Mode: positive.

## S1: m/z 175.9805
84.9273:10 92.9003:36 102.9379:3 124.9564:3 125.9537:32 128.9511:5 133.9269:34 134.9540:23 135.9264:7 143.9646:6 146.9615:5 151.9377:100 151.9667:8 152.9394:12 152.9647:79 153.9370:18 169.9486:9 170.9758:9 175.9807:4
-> Reads as inorganic or metal-containing ion. Retention time: 394 s.

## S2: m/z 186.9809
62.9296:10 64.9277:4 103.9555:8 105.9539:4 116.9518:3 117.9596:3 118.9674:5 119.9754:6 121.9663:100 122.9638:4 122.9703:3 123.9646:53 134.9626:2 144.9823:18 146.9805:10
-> Reads as inorganic or metal-containing ion. Retention time: 543 s.

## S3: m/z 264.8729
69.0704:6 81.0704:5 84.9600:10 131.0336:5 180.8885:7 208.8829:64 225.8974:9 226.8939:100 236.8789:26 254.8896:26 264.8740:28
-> Reads as inorganic or metal-containing ion. Retention time: 466 s.

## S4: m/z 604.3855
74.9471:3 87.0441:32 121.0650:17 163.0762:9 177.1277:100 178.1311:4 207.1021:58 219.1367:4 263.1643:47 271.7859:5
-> Tentatively Cc1cc(CCC(=O)OCCOCCOCCOC(=O)CCc2cc(C)c(O)c(C(C)(C)C)c2)cc(C(C)(C)C)c1O (C34H50O8, [M+NH4]+). Likely class: Benzene and substituted derivatives. Retention time: 435 s.
Peak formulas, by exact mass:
- 87.0441 C4H7O2+
- 121.0650 C8H9O+
- 163.0762 C10H11O2+
- 177.1277 C12H17O+
- 207.1021 C12H15O3+
- 263.1643 C16H23O3+
Chance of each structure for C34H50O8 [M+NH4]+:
- Cc1cc(CCC(=O)OCCOCCOCCOC(=O)CCc2cc(C)c(O)c(C(C)(C)C)c2)cc(C(C)(C)C)c1O 0.57
- not listed 0.43

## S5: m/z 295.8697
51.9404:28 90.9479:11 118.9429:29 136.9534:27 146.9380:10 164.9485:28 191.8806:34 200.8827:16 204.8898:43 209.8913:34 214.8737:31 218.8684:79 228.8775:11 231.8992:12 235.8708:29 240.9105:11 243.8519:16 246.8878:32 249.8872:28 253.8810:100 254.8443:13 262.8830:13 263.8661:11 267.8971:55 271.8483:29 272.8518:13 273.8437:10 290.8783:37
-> Reads as inorganic or metal-containing ion. Retention time: 482 s.

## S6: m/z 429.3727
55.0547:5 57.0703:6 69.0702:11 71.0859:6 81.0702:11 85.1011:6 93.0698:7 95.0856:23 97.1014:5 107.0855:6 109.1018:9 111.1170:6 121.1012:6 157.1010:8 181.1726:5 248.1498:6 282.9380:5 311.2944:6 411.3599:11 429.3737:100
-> Ion formula C29H49O2+; adduct and structure open. A better scan would help confirm this. Retention time: 517 s.
Peak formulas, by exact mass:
- 55.0547 C4H7+
- 57.0703 C4H9+
- 69.0702 C5H9+
- 71.0859 C5H11+
- 81.0702 C6H9+
- 85.1011 C6H13+
- 93.0698 C7H9+
- 95.0856 C7H11+
- 97.1014 C7H13+
- 107.0855 C8H11+
- 109.1018 C8H13+
- 111.1170 C8H15+
- 121.1012 C9H13+
- 157.1010 C12H13+
- 311.2944 C20H39O2+ loss of C9H10
- 429.3737 C29H49O2+ (precursor)

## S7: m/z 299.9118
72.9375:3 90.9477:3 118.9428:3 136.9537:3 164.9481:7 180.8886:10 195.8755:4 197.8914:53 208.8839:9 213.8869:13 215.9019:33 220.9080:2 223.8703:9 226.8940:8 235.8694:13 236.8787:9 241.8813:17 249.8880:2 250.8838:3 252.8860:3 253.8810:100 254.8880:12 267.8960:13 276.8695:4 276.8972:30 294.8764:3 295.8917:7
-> Reads as inorganic or metal-containing ion. Retention time: 448 s.

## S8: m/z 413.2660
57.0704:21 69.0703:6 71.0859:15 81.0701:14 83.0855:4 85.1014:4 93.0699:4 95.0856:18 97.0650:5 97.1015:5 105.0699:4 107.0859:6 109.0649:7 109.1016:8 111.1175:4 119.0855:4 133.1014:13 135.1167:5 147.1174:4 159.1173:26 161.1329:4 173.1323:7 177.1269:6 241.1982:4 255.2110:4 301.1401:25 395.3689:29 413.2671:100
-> Best ion formula, uncertain: C24H38NaO4+. Retention time: 546 s.
Peak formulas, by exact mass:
- 57.0704 C4H9+
- 69.0703 C5H9+
- 71.0859 C5H11+
- 81.0701 C6H9+
- 83.0855 C6H11+
- 85.1014 C6H13+
- 93.0699 C7H9+
- 95.0856 C7H11+
- 97.0650 C6H9O+
- 97.1015 C7H13+
- 105.0699 C8H9+
- 107.0859 C8H11+
- 109.0649 C7H9O+
- 109.1016 C8H13+
- 111.1175 C8H15+
- 119.0855 C9H11+
- 133.1014 C10H13+
- 135.1167 C10H15+
- 147.1174 C11H15+
- 159.1173 C12H15+
- 161.1329 C12H17+
- 173.1323 C13H17+
- 177.1269 C12H17O+
- 255.2110 C19H27+ loss of C5H11NaO4
- 301.1401 C16H22NaO4+ loss of C8H16
- 413.2671 C24H38NaO4+ (precursor)

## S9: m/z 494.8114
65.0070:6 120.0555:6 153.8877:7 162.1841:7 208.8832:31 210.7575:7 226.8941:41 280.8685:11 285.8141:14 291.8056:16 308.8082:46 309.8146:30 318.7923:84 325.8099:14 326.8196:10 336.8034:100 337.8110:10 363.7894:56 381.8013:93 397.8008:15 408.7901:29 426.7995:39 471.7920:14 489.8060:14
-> Reads as inorganic or metal-containing ion. Retention time: 541 s.

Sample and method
Instrument: Q Exactive
Method: C18 RP-UHPLC Q Exactive positive
Run type: blank
Study: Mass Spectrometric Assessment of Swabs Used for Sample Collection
